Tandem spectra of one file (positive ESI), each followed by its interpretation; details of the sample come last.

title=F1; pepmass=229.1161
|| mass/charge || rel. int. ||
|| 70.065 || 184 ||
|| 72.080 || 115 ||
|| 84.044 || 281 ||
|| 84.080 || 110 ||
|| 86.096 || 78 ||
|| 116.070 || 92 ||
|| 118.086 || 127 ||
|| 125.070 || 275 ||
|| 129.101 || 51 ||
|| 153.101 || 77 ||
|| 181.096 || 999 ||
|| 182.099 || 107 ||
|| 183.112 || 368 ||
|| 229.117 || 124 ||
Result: C10H17N2O4+; most likely C10H16N2O4 as [M+H]+. No structure assigned. (p = 0.86). tR 1.1 min.
Peak formulas, by exact mass: 70.065 C4H8N+ loss of C6H9NO4 | 72.080 C4H10N+ loss of C6H7NO4 | 84.044 C4H6NO+ loss of C6H11NO3 | 84.080 C5H10N+ loss of C5H7NO4 | 86.096 C5H12N+ loss of C5H5NO4 | 116.070 C5H10NO2+ loss of C5H7NO2 | 118.086 C5H12NO2+ loss of C5H5NO2 | 125.070 C6H9N2O+ loss of C4H8O3 | 129.101 C6H13N2O+ loss of C4H4O3 | 153.101 C8H13N2O+ loss of C2H4O3 | 181.096 C9H13N2O2+ loss of CH4O2 | 183.112 C9H15N2O2+ loss of CH2O2 | 229.117 C10H17N2O4+ precursor

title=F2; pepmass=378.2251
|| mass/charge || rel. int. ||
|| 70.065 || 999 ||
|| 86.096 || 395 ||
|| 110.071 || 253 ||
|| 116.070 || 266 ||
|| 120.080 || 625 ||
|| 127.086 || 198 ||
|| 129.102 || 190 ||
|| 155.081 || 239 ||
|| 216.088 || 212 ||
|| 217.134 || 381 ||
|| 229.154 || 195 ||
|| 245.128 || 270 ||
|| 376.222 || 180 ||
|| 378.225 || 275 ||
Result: Small ions: 129.102 C6H13N2O+, 120.080 C8H10N+, 116.070 C5H10NO2+, 86.096 C5H12N+, 70.065 C4H8N+. Commonly read as 120.080 (phenylalanine immonium), 86.096 (leucine or isoleucine immonium), 70.065 (proline immonium), though other structures fit. tR 4.1 min.

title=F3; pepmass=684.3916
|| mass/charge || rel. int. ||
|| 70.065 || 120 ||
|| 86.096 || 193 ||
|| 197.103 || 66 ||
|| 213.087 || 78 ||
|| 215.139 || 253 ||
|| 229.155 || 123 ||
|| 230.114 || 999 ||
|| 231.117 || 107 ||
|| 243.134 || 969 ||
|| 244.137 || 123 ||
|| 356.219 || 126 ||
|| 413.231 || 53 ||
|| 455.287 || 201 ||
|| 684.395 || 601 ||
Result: Small ions: 86.096 C5H12N+, 70.065 C4H8N+. Commonly read as 86.096 (leucine or isoleucine immonium), though other structures fit. tR 4.6 min.

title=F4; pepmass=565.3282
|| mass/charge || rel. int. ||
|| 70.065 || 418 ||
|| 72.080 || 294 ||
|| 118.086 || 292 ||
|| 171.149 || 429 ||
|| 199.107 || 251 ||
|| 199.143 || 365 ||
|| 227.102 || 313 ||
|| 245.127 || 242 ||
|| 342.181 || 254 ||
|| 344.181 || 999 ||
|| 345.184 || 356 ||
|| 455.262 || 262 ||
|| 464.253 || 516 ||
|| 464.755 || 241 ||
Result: Small ions: 118.086 C5H12NO2+, 72.080 C4H10N+, 70.065 C4H8N+. Commonly read as 70.065 (proline immonium), though other structures fit. tR 6.5 min.

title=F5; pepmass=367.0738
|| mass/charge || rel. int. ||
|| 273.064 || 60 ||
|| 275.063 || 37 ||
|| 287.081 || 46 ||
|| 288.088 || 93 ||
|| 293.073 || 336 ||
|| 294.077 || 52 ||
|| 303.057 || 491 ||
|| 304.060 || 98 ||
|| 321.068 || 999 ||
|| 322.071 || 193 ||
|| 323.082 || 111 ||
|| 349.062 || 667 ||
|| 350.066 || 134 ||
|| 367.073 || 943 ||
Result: C19H15N2O4S+; most likely C19H14N2O4S as [M+H]+. No structure assigned. (p = 0.86). tR 9.0 min.
Peak formulas, by exact mass: 273.064 C17H9N2O2+ loss of C2H6O2S | 293.073 C17H13N2OS+ loss of C2H2O3 | 303.057 C18H11N2OS+ loss of CH2O2 + H2O | 321.068 C18H13N2O2S+ loss of CH2O2 | 323.082 C18H15N2O2S+ loss of CO2 | 349.062 C19H13N2O3S+ loss of H2O | 367.073 C19H15N2O4S+ precursor

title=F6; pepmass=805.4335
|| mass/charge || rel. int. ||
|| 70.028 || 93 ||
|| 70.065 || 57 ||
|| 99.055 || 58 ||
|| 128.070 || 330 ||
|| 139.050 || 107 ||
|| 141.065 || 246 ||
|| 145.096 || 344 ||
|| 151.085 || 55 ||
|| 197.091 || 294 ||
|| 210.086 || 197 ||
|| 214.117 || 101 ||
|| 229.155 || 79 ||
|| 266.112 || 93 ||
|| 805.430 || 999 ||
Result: Small ions: 99.055 C4H7N2O+, 70.065 C4H8N+, 70.028 C3H4NO+. Commonly read as 70.065 (proline immonium), though other structures fit. tR 9.1 min.

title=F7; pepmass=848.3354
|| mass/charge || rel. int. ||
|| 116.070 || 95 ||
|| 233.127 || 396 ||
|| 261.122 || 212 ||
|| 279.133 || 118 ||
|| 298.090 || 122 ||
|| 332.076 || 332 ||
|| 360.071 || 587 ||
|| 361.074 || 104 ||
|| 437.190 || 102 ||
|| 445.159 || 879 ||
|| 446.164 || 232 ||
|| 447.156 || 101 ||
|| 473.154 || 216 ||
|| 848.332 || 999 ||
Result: Small ions: 116.070 C5H10NO2+. tR 10.1 min.

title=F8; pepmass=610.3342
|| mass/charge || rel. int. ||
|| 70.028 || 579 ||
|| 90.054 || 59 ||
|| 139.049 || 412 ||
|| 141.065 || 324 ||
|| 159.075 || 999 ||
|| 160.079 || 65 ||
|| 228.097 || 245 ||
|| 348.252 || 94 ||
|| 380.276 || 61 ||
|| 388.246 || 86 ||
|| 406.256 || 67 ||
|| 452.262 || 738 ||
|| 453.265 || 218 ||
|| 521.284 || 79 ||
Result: Small ions: 90.054 C3H8NO2+, 70.028 C3H4NO+. tR 10.7 min.

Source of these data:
Source: Burkholderia
Instrument: impact
Medium: LB
Strain: Burkholderia cenocepacia C5424
Extract: solid-phase extraction
Time: 24 h
Dataset: Burkholderia trimethoprim LB
Keywords: Burkholderia, Trimethoprim
